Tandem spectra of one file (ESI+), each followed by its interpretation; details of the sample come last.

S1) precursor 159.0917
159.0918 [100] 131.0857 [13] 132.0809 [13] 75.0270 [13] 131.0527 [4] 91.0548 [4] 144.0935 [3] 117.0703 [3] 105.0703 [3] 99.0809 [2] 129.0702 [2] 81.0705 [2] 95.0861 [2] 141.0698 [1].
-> Ion C10H11N2+, likely [M+H]+ of C10H10N2; structure open. It comes off at 5.5 min.

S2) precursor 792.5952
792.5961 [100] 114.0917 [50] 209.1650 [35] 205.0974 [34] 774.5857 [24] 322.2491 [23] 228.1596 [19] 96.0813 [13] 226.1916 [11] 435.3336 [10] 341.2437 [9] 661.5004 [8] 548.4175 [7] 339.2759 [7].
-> Mass differences fit H2O to 774.5857. By mass alone: 114.0917 C6H12NO+, 96.0813 C6H10N+. It comes off at 5.5 min.

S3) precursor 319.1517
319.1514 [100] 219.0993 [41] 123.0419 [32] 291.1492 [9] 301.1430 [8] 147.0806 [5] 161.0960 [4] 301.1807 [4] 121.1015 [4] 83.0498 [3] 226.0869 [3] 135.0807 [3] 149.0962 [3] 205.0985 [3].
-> Ion C16H24NaO5+, likely [M+Na]+ of C16H24O5; structure open. Estimated probability 0.82. It comes off at 5.5 min.
Peak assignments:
319.1514 C16H24NaO5+ (precursor)
219.0993 C11H16NaO3+
161.0960 C11H13O+
147.0806 C10H11O+
123.0419 C5H8NaO2+
83.0498 C5H7O+

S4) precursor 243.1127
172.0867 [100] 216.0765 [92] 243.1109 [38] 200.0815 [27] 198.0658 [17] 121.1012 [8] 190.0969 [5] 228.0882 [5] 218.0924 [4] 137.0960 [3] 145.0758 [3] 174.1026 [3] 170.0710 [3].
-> By mass alone: 172.0867 C10H10N3+. It comes off at 5.6 min.

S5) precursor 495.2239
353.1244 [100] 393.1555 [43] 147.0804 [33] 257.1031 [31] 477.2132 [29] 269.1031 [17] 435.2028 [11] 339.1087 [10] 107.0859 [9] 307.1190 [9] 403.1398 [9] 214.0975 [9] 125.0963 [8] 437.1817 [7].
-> Ion C26H31N4O6+, likely [M+H]+ of C26H30N4O6; structure open. Estimated probability 0.85. It comes off at 5.7 min.
Peak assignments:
477.2132 C26H29N4O5+ (H2O lost)
437.1817 C23H25N4O5+ (C3H6O lost)
435.2028 C24H27N4O4+ (C2H4O2 lost)
393.1555 C21H21N4O4+
353.1244 C18H17N4O4+
339.1087 C17H15N4O4+
307.1190 C17H15N4O2+
214.0975 C12H12N3O+
147.0804 C10H11O+
125.0963 C8H13O+
107.0859 C8H11+

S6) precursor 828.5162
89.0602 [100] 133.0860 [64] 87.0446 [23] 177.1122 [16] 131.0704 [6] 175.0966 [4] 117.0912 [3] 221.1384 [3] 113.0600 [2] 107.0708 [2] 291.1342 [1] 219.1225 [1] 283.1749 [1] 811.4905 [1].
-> Likely OCCOCCOCCOCCOCCOCCOCCOCCOCCOCCOCCOCCOCCOCCOCCOCCOCCOCCO (C36H74O19, [M+NH4]+). Estimated probability 0.70. It comes off at 5.2 min.
Peak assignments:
177.1122 C8H17O4+ (piece *CCOCCOCCOCCO)
131.0704 C6H11O3+
89.0602 C4H9O2+ (piece *CCOCCO)
87.0446 C4H7O2+
Candidates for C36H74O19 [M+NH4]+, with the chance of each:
OCCOCCOCCOCCOCCOCCOCCOCCOCCOCCOCCOCCOCCOCCOCCOCCOCCOCCO: 70%
something else: 30%

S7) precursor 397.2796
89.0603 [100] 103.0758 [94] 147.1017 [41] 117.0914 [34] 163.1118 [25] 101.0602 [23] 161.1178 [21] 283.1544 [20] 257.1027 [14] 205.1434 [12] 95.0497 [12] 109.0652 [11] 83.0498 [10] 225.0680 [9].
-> Ion C19H41O8+, likely [M+H]+ of C19H40O8; structure open. Estimated probability 0.72. It comes off at 5.8 min.
Peak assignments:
205.1434 C10H21O4+
163.1118 C11H15O+
161.1178 C8H17O3+
147.1017 C7H15O3+
117.0914 C6H13O2+
109.0652 C7H9O+
103.0758 C5H11O2+
101.0602 C5H9O2+
95.0497 C6H7O+
89.0603 C4H9O2+
83.0498 C5H7O+

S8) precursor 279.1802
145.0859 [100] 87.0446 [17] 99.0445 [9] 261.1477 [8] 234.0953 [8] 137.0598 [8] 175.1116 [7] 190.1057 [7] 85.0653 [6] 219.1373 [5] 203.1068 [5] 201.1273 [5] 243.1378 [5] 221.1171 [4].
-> Ion C13H27O6+, likely [M+H]+ of C13H26O6; structure open. Estimated probability 0.84. It comes off at 5.9 min.
Peak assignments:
175.1116 C12H15O+
137.0598 C8H9O2+
99.0445 C5H7O2+
87.0446 C4H7O2+
85.0653 C5H9O+

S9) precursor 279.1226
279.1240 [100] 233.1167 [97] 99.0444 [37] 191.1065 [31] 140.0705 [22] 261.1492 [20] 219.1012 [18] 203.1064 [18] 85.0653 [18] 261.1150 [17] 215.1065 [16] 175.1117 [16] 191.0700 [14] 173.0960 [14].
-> Ion C15H19O5+, likely [M+H]+ of C15H18O5; structure open. Estimated probability 0.78. It comes off at 5.4 min.
Peak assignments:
279.1240 C15H19O5+ (precursor)
233.1167 C14H17O3+ (CH2O2 lost)
219.1012 C13H15O3+ (C2H4O2 lost)
215.1065 C14H15O2+ (CH2O2 + H2O lost)
203.1064 C13H15O2+ (C2H4O3 lost)
191.1065 C12H15O2+ (C3H4O3 lost)
191.0700 C11H11O3+ (C4H8O2 lost)
175.1117 C12H15O+
173.0960 C12H13O+
99.0444 C5H7O2+
85.0653 C5H9O+

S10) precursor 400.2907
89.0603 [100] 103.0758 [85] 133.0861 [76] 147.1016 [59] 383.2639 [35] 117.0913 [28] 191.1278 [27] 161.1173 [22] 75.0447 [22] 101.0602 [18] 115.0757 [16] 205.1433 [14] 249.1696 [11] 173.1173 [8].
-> Ion C18H42NO8+, likely [M+NH4]+ of C18H38O8; structure open. Class: Organooxygen compounds. Estimated probability 0.84. It comes off at 5.3 min.
Peak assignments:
383.2639 C18H39O8+ (NH3 lost)
205.1433 C10H21O4+
191.1278 C9H19O4+
173.1173 C9H17O3+
161.1173 C8H17O3+
147.1016 C7H15O3+
117.0913 C6H13O2+
115.0757 C6H11O2+
103.0758 C5H11O2+
101.0602 C5H9O2+
89.0603 C4H9O2+
75.0447 C3H7O2+

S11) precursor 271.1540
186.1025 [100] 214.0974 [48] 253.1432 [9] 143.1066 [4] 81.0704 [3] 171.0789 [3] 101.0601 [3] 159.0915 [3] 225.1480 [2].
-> Composition C14H23O5+; not identified further. This ion alone may not settle the call. It comes off at 5.3 min.

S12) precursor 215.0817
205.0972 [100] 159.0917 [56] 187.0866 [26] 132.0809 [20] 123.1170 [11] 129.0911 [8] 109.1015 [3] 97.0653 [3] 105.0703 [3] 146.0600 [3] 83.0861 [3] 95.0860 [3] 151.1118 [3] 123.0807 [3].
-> Tentative composition C12H11N2O2+. Much of the strong signal is not assigned to this ion. It comes off at 5.9 min.

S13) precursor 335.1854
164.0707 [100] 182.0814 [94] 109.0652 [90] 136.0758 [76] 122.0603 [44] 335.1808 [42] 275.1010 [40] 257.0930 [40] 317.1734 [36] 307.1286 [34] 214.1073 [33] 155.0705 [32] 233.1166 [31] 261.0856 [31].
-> Tentative composition C19H27O5+. It comes off at 5.3 min.

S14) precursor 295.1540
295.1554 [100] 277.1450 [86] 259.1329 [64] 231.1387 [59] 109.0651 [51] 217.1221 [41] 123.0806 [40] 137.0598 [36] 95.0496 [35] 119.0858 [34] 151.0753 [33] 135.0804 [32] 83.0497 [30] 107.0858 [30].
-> Ion C16H23O5+, likely [M+H]+ of C16H22O5; structure open. Estimated probability 0.76. It comes off at 5.7 min.
Peak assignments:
295.1554 C16H23O5+ (precursor)
259.1329 C16H19O3+ (2 H2O lost)
231.1387 C15H19O2+ (CH2O2 + H2O lost)
217.1221 C14H17O2+ (C2H6O3 lost)
151.0753 C9H11O2+
137.0598 C8H9O2+
119.0858 C9H11+
109.0651 C7H9O+
107.0858 C8H11+
95.0496 C6H7O+
83.0497 C5H7O+
Candidates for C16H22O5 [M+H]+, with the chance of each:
CC1=C(C=O)OC2OC3(C)CCC4C(C)CCC1C24OO3: 18%
C=C1C(=O)OC2OC3(C)CCC4C(C)CCC1(C)C24OO3: 6%
CC1CCC2C(C)C(=O)OC3OC4(C)CCC1C32C(=O)O4: 4%
something else: 72%

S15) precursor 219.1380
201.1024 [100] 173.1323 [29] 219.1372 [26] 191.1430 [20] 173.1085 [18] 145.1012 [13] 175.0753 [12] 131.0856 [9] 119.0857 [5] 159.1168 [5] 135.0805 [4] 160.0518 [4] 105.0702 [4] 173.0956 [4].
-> Composition C14H19O2+; not identified further. Much of the strong signal is not assigned to this ion. It comes off at 6.0 min.

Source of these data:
Organism listed for the study: Bacillariophyta
Instrument: Q Exactive
Preparation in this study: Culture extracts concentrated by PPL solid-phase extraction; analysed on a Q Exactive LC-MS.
Study design: The design appears to include several culture groups (coded 1, 2 and C) with blanks and a pooled QC.
Extract: PPL solid-phase extraction
Data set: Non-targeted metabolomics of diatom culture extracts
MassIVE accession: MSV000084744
